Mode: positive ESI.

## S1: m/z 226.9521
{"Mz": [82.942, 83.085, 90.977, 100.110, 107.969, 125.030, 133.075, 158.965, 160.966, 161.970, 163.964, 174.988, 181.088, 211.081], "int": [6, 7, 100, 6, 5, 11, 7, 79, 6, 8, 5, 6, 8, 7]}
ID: Likely salt cluster ion: C3HO4F3Na3+. (p = 0.97). Eluted at 14.5 min.

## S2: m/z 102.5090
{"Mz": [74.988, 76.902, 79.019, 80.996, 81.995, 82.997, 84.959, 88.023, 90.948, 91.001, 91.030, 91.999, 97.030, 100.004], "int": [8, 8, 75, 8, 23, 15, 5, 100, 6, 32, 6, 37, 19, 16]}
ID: No confident match or formula. Eluted at 14.7 min.

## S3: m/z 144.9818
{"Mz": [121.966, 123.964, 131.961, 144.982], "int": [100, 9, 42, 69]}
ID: Reads as inorganic or metal-containing ion. (p = 0.80). Eluted at 14.2 min.

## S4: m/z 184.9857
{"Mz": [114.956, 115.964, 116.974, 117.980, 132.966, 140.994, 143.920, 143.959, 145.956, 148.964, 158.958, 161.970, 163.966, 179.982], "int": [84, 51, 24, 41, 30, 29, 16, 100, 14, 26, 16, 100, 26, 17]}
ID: Reads as inorganic or metal-containing ion. (p = 0.80). Eluted at 14.7 min.

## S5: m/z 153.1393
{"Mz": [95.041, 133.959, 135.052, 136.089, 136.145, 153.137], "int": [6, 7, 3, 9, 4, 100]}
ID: Best ion formula, uncertain: C9H17N2+. This scan alone may not settle the call. Eluted at 14.5 min.

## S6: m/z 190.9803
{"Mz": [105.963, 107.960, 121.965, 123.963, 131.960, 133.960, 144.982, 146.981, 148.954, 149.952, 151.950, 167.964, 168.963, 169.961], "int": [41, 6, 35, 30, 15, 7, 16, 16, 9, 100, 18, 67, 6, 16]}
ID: Reads as inorganic or metal-containing ion. (p = 0.80). Eluted at 14.7 min.

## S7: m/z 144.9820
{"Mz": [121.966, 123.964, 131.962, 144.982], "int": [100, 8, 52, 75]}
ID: Reads as inorganic or metal-containing ion. (p = 0.80). Eluted at 14.6 min.

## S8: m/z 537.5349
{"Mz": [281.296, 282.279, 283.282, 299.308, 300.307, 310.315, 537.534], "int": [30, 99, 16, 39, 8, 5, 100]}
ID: Ion C34H69N2O2+, likely [M+H]+ of C34H68N2O2; structure open. This scan alone may not settle the call. (p = 0.93). Eluted at 14.3 min.
Candidates for C34H68N2O2 [M+H]+, with the chance of each: N-[2-(hexadecanoylamino)ethyl]hexadecanamide, CCCCCCCCCCCCCCCC(=O)NCCNC(=O)CCCCCCCCCCCCCCC (0.45); other (0.55)
Peak formulas, by exact mass: m/z 281.296 C18H37N2+; m/z 282.279 C18H36NO+; m/z 537.534 precursor

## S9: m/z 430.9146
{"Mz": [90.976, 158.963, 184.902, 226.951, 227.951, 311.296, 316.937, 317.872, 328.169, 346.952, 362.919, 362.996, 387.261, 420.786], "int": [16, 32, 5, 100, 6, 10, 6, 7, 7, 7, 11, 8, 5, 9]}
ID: Reads as inorganic or metal-containing ion. (p = 0.80). Eluted at 14.6 min.

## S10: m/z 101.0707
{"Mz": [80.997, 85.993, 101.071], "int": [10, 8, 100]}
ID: Best ion formula, uncertain: C4H9N2O+. This scan alone may not settle the call. Eluted at 14.6 min.

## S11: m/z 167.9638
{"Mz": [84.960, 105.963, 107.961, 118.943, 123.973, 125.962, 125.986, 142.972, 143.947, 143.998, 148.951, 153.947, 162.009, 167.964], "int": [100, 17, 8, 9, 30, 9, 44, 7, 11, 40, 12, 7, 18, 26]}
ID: Reads as inorganic or metal-containing ion. (p = 0.80). Eluted at 14.7 min.

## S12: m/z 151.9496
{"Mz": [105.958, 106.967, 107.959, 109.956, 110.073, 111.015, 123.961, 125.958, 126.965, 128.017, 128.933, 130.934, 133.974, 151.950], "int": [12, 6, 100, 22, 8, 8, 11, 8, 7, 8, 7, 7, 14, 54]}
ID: Reads as inorganic or metal-containing ion. (p = 0.80). Eluted at 14.7 min.

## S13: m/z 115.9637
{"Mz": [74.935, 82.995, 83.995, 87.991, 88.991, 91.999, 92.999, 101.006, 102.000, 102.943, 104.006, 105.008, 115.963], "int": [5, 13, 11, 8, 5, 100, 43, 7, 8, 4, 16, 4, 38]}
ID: Reads as inorganic or metal-containing ion. This scan alone may not settle the call. (p = 0.78). Eluted at 14.7 min.

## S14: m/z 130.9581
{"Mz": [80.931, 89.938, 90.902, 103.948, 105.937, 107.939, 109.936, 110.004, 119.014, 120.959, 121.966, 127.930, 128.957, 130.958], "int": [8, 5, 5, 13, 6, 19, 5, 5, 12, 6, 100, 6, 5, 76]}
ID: Reads as inorganic or metal-containing ion. (p = 0.80). Eluted at 14.7 min.

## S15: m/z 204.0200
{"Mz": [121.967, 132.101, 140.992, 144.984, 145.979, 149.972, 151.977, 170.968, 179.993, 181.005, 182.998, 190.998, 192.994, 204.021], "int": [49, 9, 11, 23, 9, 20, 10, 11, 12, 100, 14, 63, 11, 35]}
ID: Likely iron adduct ion: FeC5H12N2O3+. This scan alone may not settle the call. (p = 0.81). Eluted at 14.6 min.

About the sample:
Sample origin: Citrus sinensis
Instrument: maXis 4G
Study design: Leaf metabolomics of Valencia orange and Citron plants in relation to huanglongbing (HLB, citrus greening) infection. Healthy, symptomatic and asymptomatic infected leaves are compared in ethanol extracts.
Material: leaf
Strain: Valencia orange
Extract: ethanol
Data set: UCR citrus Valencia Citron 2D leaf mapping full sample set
